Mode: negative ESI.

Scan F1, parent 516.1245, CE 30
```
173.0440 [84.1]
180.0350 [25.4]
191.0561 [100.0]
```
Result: The ion is C25H23O12-. The selected precursor is its M+1 isotope peak. Eluted at 5.7 min.

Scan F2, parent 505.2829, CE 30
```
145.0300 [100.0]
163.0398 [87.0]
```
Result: The ion is C28H41O8-. Confidence 0.91. Eluted at 5.5 min.
Peak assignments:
  m/z 163.0398 C9H7O3-
  m/z 145.0300 C9H5O2-

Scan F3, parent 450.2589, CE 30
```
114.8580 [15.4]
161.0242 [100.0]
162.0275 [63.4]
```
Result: C25H37O7-; most likely C25H38O7 as [M-H]-. No structure assigned. The selected precursor is its M+1 isotope peak. Confidence 0.75. Eluted at 5.5 min.

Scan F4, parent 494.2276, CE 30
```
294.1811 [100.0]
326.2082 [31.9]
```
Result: Best ion formula, uncertain: C25H31F3N3O4-. Confidence 0.73. Eluted at 5.5 min.

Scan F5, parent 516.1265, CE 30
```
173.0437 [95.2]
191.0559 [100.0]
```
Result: Tentatively 3,4-di-O-caffeoylquinic acid, O=C(C=Cc1ccc(O)c(O)c1)OC1CC(O)(C(=O)O)CC(O)C1OC(=O)C=Cc1ccc(O)c(O)c1 (C25H24O12, [M-H]-). The selected precursor is its M+1 isotope peak. Confidence 0.52. Eluted at 5.5 min.

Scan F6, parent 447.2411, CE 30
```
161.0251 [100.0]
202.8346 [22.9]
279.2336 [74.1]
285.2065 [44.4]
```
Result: The ion is C25H35O7-. This scan alone may not settle the call. Confidence 0.94. The spectrum may be mixed. Eluted at 5.6 min.
Peak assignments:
  m/z 285.2065 C16H29O4-
  m/z 279.2336 C18H31O2-
  m/z 161.0251 C9H5O3-

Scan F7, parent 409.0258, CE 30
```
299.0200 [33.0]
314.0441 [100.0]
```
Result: C17H13O10S-; most likely C17H14O10S as [M-H]-. No structure assigned. Confidence 0.99. Eluted at 5.6 min.
Peak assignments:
  m/z 314.0441 C16H10O7-•

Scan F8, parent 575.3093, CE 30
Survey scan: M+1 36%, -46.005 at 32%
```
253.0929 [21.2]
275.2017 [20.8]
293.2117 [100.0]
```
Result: The ion is C28H47O12-. Confidence 0.99. Eluted at 5.4 min.
Peak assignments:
  m/z 293.2117 C18H29O3-
  m/z 275.2017 C18H27O2-
  m/z 253.0929 C9H17O8-

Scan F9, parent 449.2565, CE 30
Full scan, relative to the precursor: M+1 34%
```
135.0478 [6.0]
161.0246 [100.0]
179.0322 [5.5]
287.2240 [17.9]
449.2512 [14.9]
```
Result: C25H37O7-; most likely C25H38O7 as [M-H]-. No structure assigned. Confidence 0.80. Eluted at 5.5 min.
Peak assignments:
  m/z 449.2512 C25H37O7- (precursor)
  m/z 161.0246 C9H5O3-
Structure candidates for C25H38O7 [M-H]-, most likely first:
  O=C(O)CCCCCCCCC(CCCCCCO)OC(=O)C=Cc1ccc(O)c(O)c1 (in silico) (11%)
  something else (89%)

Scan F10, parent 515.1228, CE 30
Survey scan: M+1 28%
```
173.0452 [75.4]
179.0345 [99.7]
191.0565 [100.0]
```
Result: Tentatively 3,4-di-O-caffeoylquinic acid, O=C(C=Cc1ccc(O)c(O)c1)OC1CC(O)(C(=O)O)CC(O)C1OC(=O)C=Cc1ccc(O)c(O)c1 (C25H24O12, [M-H]-). Confidence 0.69. Eluted at 5.8 min.
Peak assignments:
  m/z 191.0565 C7H11O6-
  m/z 179.0345 C9H7O4-
  m/z 173.0452 C7H9O5-
Structure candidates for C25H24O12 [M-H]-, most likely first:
  3,4-di-O-caffeoylquinic acid, O=C(C=Cc1ccc(O)c(O)c1)OC1CC(O)(C(=O)O)CC(O)C1OC(=O)C=Cc1ccc(O)c(O)c1 (69%)
  Isochlorogenic acid A, O=C(C=Cc1ccc(O)c(O)c1)OC1CC(O)(C(=O)O)CC(OC(=O)C=Cc2ccc(O)c(O)c2)C1O (5%)
  something else (26%)

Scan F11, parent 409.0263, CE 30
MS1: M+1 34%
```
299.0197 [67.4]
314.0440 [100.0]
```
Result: C17H13O10S-; most likely C17H14O10S as [M-H]-. No structure assigned. Class: Flavonoids. Confidence 0.99. Eluted at 5.4 min.
Peak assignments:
  m/z 314.0440 C16H10O7-•

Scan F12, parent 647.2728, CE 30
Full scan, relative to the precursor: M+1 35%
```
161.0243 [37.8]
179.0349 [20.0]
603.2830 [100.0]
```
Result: C33H43O13-; most likely C33H44O13 as [M-H]-. No structure assigned. Confidence 0.97. Eluted at 5.3 min.
Peak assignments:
  m/z 603.2830 C32H43O11- (CO2 lost)
  m/z 179.0349 C9H7O4-
  m/z 161.0243 C9H5O3-

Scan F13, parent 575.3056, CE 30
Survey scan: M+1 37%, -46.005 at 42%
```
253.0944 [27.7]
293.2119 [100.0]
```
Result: The ion is C28H47O12-. Confidence 0.99. Eluted at 5.4 min.
Peak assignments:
  m/z 293.2119 C18H29O3-

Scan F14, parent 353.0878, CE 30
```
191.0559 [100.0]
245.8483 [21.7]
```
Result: Tentatively Chlorogenic Acid, O=C(C=Cc1ccc(O)c(O)c1)OC1CC(O)(C(=O)O)CC(O)C1O (C16H18O9, [M-H]-). This scan alone may not settle the call. Confidence 0.69. Eluted at 5.3 min.
Peak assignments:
  m/z 191.0559 C7H11O6-
Structure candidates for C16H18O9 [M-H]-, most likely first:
  Chlorogenic Acid, O=C(C=Cc1ccc(O)c(O)c1)OC1CC(O)(C(=O)O)CC(O)C1O (69%)
  1-Caffeoylquinic acid, O=C(C=Cc1ccc(O)c(O)c1)OC1(C(=O)O)CC(O)C(O)C(O)C1 (9%)
  Cryptochlorogenic acid, O=C(C=Cc1ccc(O)c(O)c1)OC1C(O)CC(O)(C(=O)O)CC1O (8%)
  something else (14%)

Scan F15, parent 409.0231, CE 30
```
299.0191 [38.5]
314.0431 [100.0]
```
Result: C17H13O10S-; most likely C17H14O10S as [M-H]-. No structure assigned. Confidence 0.99. Eluted at 5.7 min.
Peak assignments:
  m/z 314.0431 C16H10O7-•

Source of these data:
Source: Ipomoea batatas
Mass spectrometer: Shimadzu LCMS-9030
Run details: strain: Bellevue; extract: 80% methanol; material: leaves; method: reversed-phase C18, negative mode, Shimadzu LCMS-9030 qTOF; sample source: leaves Biological Replication; chromatography: Reversed phase; Shim pack Velox C18 (100 x 2.1 mm, 2.7 um)
Study: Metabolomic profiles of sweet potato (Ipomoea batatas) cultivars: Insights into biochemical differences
